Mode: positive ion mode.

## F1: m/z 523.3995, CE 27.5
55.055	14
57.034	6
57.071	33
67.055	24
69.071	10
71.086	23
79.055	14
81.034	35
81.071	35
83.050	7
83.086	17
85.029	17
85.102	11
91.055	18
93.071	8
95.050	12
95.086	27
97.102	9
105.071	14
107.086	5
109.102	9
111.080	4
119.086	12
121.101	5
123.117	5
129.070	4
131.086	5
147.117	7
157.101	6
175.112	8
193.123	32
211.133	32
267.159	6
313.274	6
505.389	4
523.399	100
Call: Precursor loses H2O to 505.389. Tentative composition C31H55O6+.

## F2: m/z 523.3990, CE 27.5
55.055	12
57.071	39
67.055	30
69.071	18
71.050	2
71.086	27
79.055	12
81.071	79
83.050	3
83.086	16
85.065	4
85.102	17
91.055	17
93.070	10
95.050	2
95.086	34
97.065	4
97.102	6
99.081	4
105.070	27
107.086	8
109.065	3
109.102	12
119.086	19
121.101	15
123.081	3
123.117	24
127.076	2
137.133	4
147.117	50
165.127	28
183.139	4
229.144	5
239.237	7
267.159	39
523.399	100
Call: Low-mass fragments fit 165.127 C11H17O+, 147.117 C11H15+, 123.117 C9H15+, 119.086 C9H11+, 105.070 C8H9+, 95.086 C7H11+, 91.055 C7H7+, 81.071 C6H9+. Often a marker: 91.055 (benzyl or tropylium); isomers are possible. No confident formula. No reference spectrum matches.

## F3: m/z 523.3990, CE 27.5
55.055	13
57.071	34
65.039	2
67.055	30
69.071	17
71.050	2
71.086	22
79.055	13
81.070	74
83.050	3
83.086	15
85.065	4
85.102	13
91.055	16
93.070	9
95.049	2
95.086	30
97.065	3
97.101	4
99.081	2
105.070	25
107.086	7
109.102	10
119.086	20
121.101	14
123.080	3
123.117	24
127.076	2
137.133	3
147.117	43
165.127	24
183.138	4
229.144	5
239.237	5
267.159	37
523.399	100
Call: Low-mass fragments fit 165.127 C11H17O+, 147.117 C11H15+, 123.117 C9H15+, 119.086 C9H11+, 105.070 C8H9+, 95.086 C7H11+, 91.055 C7H7+, 81.070 C6H9+. Often a marker: 91.055 (benzyl or tropylium); isomers are possible. Tentative formulas, best first: C31H55O6+ (score 0.73, explains 75%). The first would be C31H54O6 as [M+H]+. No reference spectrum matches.

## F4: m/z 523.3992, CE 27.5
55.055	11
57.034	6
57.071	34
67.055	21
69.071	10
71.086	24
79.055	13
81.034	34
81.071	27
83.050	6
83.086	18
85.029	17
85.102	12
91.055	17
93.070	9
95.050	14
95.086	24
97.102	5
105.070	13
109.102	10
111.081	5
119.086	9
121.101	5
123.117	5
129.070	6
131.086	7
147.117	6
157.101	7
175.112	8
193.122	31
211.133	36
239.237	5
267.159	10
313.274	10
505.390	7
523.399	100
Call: Precursor loses H2O to 505.390. Tentative composition C31H55O6+.

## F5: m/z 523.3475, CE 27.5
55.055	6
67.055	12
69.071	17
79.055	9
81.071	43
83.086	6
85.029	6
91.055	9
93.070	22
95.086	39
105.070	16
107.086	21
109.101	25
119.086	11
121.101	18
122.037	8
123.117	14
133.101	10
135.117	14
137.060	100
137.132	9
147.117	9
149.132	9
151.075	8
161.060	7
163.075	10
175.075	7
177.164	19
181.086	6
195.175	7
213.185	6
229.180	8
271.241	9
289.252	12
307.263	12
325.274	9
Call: Low-mass fragments fit 123.117 C9H15+, 121.101 C9H13+, 109.101 C8H13+, 107.086 C8H11+, 105.070 C8H9+, 95.086 C7H11+, 93.070 C7H9+, 81.071 C6H9+. Tentative formulas, best first: C26H51O10+ (score 0.73, explains 83%). The first would be C26H50O10 as [M+H]+. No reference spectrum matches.

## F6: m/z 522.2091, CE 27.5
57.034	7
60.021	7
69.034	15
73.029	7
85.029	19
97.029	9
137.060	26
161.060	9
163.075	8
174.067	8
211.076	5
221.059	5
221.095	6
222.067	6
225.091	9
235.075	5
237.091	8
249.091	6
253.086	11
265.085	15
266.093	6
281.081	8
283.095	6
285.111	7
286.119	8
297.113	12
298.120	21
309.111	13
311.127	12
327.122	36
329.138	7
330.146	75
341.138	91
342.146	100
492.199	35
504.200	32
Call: Precursor loses H2O to 504.200, CH2O to 492.199, C6H12O6 to 342.146. Low-mass fragments fit 97.029 C5H5O2+, 85.029 C4H5O2+, 73.029 C3H5O2+. Tentative formulas, best first: C22H37NO11P+ (score 0.52, explains 96%); C27H33NNaO8+ (score 0.43, explains 96%). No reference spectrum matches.

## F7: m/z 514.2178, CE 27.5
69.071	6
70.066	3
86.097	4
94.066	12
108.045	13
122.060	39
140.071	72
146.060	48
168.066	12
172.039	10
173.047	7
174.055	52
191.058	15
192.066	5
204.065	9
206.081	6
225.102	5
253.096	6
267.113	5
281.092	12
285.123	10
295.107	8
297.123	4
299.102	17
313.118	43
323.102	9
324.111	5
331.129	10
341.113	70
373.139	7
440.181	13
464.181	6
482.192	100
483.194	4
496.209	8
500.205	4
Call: Precursor loses CH4O to 482.192. Peaks explained: 482.192 C25H28N3O7+, 140.071 C7H10NO2+. Tentative composition C26H32N3O8+.

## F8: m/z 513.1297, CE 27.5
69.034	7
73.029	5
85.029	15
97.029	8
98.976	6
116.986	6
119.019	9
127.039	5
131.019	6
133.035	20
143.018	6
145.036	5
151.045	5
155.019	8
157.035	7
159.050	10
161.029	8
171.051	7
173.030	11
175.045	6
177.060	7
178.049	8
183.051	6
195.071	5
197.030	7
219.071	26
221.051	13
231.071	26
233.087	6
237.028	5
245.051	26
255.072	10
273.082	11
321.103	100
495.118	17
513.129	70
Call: Low-mass fragments fit 127.039 C6H7O3+, 97.029 C5H5O2+, 85.029 C4H5O2+. No confident formula. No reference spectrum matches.

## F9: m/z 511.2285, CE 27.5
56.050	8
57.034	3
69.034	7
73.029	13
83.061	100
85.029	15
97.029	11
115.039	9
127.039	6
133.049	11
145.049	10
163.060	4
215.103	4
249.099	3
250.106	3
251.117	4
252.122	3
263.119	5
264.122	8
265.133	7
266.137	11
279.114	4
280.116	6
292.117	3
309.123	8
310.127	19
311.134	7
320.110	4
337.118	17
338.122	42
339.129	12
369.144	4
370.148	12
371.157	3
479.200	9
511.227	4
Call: Low-mass fragments fit 127.039 C6H7O3+, 115.039 C5H7O3+, 97.029 C5H5O2+, 85.029 C4H5O2+, 83.061 C4H7N2+, 73.029 C3H5O2+. No confident formula. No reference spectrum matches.

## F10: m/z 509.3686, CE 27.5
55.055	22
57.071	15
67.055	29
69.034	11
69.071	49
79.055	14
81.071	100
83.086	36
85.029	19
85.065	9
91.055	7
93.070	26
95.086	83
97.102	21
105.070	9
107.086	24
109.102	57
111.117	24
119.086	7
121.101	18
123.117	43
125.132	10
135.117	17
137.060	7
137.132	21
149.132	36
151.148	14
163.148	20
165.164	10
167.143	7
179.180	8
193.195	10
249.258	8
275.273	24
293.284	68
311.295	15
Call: Main product ions: 123.117 C9H15+, 109.102 C8H13+, 95.086 C7H11+, 83.086 C6H11+, 81.071 C6H9+, 69.071 C5H9+. Tentative composition C26H53O9+.

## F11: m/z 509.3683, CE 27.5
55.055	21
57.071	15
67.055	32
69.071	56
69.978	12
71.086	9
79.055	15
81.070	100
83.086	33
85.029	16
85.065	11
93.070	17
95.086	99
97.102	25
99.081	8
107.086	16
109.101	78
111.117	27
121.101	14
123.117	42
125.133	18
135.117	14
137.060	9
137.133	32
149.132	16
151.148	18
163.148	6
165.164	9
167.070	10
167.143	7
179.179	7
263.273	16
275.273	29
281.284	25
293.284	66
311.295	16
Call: Fragment formulas: 109.101 C8H13+, 95.086 C7H11+, 81.070 C6H9+, 69.071 C5H9+. Tentative composition C26H53O9+.

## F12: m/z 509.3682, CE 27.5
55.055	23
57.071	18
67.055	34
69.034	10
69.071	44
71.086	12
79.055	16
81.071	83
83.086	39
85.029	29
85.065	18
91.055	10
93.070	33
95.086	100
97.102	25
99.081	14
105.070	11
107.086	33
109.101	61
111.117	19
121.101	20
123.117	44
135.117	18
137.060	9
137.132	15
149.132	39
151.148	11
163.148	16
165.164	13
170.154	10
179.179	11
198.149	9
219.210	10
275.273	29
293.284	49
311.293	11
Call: Tentative composition C26H53O9+.

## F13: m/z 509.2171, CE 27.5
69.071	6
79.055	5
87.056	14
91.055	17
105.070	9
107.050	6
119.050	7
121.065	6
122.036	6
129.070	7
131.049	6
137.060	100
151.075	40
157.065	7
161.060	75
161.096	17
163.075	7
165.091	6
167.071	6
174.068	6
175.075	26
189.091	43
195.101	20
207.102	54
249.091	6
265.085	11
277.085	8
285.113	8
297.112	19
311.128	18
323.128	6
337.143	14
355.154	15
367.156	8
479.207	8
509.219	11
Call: Main product ions: 161.060 C10H9O2+, 137.060 C8H9O2+. Ion C29H33O8+, likely [M+H]+ of C29H32O8; structure open.

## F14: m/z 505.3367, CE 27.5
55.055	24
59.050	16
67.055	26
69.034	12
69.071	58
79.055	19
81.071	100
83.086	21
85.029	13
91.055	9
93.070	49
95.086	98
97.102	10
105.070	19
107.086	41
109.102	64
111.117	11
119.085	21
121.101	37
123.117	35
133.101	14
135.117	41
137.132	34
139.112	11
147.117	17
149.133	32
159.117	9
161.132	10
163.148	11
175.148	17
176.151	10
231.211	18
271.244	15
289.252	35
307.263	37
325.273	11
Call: Precursor loses C6H12O6 to 325.273. Low-mass fragments fit 135.117 C10H15+, 123.117 C9H15+, 121.101 C9H13+, 109.102 C8H13+, 107.086 C8H11+, 95.086 C7H11+, 93.070 C7H9+, 81.071 C6H9+. Tentative formulas, best first: C26H49O9+ (score 0.70, explains 81%). The first would be C26H48O9 as [M+H]+. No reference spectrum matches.

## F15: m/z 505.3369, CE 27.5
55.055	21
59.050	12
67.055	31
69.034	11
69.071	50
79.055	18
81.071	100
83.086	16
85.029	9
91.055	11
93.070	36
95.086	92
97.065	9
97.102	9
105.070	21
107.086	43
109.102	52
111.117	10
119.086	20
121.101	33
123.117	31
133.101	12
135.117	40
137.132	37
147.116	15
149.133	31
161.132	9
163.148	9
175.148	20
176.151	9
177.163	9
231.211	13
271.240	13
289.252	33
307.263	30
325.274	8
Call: Tentative formulas, best first: C26H49O9+ (score 0.72, explains 81%). The first would be C26H48O9 as [M+H]+. Under C26H49O9+: main product ions: 109.102 C8H13+, 95.086 C7H11+, 81.071 C6H9+. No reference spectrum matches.

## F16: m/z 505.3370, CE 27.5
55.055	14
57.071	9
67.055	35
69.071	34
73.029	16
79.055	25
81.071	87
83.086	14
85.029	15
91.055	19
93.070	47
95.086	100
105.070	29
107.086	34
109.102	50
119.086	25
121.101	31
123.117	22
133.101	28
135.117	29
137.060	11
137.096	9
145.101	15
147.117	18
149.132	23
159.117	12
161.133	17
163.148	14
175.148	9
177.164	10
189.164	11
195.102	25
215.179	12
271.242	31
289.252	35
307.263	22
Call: Low-mass fragments fit 135.117 C10H15+, 121.101 C9H13+, 109.102 C8H13+, 107.086 C8H11+, 105.070 C8H9+, 95.086 C7H11+, 93.070 C7H9+, 81.071 C6H9+. Tentative formulas, best first: C26H49O9+ (score 0.68, explains 85%). The first would be C26H48O9 as [M+H]+. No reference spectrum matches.

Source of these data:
Organism listed for the study: Lespedeza thunbergii subsp. Formosa
Mass spectrometer: Q Exactive
Study: Reference metabolome of Lespedeza thunbergii subsp. Formosa, several tissues, redundant spectra removed
